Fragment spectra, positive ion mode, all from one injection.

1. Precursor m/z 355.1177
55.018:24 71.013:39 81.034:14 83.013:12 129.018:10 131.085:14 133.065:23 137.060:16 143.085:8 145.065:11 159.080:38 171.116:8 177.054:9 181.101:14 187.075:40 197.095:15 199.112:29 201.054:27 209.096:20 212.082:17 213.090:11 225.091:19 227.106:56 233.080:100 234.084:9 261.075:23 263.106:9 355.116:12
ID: Small ions: 159.080 C11H11O+, 143.085 C11H11+, 131.085 C10H11+, 83.013 C4H3O2+, 81.034 C5H5O+, 71.013 C3H3O2+, 55.018 C3H3O+. RT = 172 s

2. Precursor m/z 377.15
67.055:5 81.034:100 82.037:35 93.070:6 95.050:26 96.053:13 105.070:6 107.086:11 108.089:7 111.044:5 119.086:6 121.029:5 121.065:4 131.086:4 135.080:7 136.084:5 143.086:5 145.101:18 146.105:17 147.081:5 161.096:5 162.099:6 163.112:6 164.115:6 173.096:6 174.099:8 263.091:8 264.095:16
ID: Small ions: 163.112 C11H15O+, 145.101 C11H13+, 135.080 C9H11O+, 119.086 C9H11+, 107.086 C8H11+, 105.070 C8H9+, 95.050 C6H7O+, 93.070 C7H9+, 81.034 C5H5O+. RT = 179 s

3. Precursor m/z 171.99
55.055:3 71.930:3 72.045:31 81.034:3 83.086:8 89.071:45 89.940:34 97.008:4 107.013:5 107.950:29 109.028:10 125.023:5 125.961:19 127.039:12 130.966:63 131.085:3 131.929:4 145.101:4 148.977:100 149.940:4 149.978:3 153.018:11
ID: Reads as inorganic or metal-containing ion. RT = 172 s

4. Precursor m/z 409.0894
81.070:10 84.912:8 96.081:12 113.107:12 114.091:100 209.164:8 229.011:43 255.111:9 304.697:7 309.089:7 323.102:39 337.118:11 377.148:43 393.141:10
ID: Small ions: 114.091 C6H12NO+, 96.081 C6H10N+, 81.070 C6H9+. RT = 177 s

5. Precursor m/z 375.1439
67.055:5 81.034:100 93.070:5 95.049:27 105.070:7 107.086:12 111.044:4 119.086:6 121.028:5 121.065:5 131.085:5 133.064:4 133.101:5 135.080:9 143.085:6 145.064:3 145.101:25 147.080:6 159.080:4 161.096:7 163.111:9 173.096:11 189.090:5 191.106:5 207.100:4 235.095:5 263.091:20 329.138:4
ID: Small ions: 145.101 C11H13+, 143.085 C11H11+, 135.080 C9H11O+, 131.085 C10H11+, 119.086 C9H11+, 107.086 C8H11+, 105.070 C8H9+, 95.049 C6H7O+, 81.034 C5H5O+. RT = 178 s

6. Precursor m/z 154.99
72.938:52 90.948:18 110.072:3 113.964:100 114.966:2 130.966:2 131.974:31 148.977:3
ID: Reads as inorganic or metal-containing ion. RT = 182 s

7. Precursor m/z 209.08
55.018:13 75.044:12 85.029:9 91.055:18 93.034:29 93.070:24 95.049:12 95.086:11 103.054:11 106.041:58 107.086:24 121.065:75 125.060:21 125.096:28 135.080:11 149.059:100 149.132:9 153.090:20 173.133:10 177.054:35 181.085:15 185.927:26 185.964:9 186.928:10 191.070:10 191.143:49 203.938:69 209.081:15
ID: Small ions: 135.080 C9H11O+, 125.096 C8H13O+, 125.060 C7H9O2+, 121.065 C8H9O+, 107.086 C8H11+, 103.054 C8H7+, 95.086 C7H11+, 95.049 C6H7O+, 93.070 C7H9+, 93.034 C6H5O+, 91.055 C7H7+, 85.029 C4H5O2+, 75.044 C3H7O2+, 55.018 C3H3O+. Possible markers: 91.055 (benzyl or tropylium). RT = 185 s

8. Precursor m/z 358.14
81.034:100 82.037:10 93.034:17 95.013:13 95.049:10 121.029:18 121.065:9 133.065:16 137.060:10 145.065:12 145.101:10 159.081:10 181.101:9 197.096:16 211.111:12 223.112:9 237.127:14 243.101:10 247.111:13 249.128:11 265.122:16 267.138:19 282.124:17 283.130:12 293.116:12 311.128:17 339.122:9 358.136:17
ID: Small ions: 145.101 C11H13+, 121.065 C8H9O+, 95.049 C6H7O+, 95.013 C5H3O2+, 93.034 C6H5O+, 81.034 C5H5O+. RT = 181 s

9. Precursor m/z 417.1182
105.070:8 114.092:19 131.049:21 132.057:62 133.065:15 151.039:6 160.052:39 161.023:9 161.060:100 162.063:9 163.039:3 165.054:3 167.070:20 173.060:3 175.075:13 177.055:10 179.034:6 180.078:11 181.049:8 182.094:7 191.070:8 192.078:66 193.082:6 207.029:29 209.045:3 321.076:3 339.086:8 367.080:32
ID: Small ions: 114.092 C6H12NO+, 105.070 C8H9+. RT = 174 s

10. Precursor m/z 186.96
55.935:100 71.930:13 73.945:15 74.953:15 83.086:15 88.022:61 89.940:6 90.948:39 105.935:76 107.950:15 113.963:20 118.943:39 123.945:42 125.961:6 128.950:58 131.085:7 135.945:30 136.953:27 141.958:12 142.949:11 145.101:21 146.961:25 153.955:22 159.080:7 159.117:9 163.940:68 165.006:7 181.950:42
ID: Reads as inorganic or metal-containing ion. RT = 186 s

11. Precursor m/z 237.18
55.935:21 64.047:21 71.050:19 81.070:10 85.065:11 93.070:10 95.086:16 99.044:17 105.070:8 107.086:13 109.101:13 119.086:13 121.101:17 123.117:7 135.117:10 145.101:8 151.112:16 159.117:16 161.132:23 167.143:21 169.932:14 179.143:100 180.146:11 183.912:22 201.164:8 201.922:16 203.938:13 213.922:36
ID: Unknown. RT = 187 s

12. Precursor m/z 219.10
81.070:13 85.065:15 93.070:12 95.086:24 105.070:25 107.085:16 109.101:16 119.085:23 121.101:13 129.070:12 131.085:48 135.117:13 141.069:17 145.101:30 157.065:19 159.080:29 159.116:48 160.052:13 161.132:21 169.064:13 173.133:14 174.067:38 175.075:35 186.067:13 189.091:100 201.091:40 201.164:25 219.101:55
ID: Small ions: 145.101 C11H13+, 135.117 C10H15+, 131.085 C10H11+, 129.070 C10H9+, 119.085 C9H11+, 109.101 C8H13+, 107.085 C8H11+, 105.070 C8H9+, 95.086 C7H11+, 93.070 C7H9+, 85.065 C5H9O+, 81.070 C6H9+. RT = 185 s

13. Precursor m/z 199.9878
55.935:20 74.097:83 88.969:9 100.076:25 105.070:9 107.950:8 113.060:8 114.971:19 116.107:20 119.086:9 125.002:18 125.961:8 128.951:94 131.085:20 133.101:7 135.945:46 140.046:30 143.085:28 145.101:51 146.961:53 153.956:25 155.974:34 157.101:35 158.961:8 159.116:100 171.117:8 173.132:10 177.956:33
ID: Likely iron adduct ion: FeC5H8N2O3+. RT = 186 s

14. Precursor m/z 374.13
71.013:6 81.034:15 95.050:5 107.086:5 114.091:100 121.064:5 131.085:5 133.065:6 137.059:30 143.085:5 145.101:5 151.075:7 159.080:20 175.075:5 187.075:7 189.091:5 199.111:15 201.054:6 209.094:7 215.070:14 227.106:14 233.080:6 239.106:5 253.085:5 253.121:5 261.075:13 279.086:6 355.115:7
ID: Small ions: 145.101 C11H13+, 131.085 C10H11+, 114.091 C6H12NO+, 107.086 C8H11+, 81.034 C5H5O+, 71.013 C3H3O2+. RT = 174 s

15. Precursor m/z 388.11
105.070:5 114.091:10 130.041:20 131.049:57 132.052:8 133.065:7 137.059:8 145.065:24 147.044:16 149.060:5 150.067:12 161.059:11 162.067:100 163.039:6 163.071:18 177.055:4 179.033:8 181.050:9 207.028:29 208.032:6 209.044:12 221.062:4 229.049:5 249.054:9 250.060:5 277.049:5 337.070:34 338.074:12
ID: Likely Cleomiscosin A, COc1cc(C2Oc3c(OC)cc4ccc(=O)oc4c3OC2CO)ccc1O or a close isomer (C20H18O8, [M+H]+). The selected precursor is its M+1 isotope peak. RT = 177 s

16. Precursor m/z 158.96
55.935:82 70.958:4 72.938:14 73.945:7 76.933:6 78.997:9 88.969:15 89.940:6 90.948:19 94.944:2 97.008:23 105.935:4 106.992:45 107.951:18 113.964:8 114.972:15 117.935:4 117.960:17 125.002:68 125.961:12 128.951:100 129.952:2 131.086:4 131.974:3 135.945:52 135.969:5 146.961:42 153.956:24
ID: Reads as inorganic or metal-containing ion. RT = 174 s

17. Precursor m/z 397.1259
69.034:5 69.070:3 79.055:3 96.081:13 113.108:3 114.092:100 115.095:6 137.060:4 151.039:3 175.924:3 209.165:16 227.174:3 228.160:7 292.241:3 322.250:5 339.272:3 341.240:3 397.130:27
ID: Small ions: 114.092 C6H12NO+, 96.081 C6H10N+. RT = 180 s

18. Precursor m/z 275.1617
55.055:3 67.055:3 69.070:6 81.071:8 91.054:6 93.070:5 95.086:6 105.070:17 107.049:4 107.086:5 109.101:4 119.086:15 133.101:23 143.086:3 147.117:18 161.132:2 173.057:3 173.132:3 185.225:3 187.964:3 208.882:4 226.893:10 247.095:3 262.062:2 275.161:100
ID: Small ions: 147.117 C11H15+, 133.101 C10H13+, 119.086 C9H11+, 109.101 C8H13+, 107.086 C8H11+, 107.049 C7H7O+, 105.070 C8H9+, 95.086 C7H11+, 93.070 C7H9+, 91.054 C7H7+, 81.071 C6H9+, 69.070 C5H9+, 67.055 C5H7+, 55.055 C4H7+. Possible markers: 91.054 (benzyl or tropylium). RT = 183 s

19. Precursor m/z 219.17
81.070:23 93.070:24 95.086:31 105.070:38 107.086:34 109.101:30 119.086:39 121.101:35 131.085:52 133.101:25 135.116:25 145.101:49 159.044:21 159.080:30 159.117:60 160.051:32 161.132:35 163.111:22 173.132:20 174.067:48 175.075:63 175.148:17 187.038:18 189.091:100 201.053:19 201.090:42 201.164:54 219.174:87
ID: Small ions: 109.101 C8H13+. RT = 184 s

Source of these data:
Organism or sample type: Euphorbiaceae
Mass spectrometer: Q-Exactive Plus
Preparation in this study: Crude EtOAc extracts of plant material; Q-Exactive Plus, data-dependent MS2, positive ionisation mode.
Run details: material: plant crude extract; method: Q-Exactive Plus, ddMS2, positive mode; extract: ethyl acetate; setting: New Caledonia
Project: New Caledonian Euphorbiaceae part1
MassIVE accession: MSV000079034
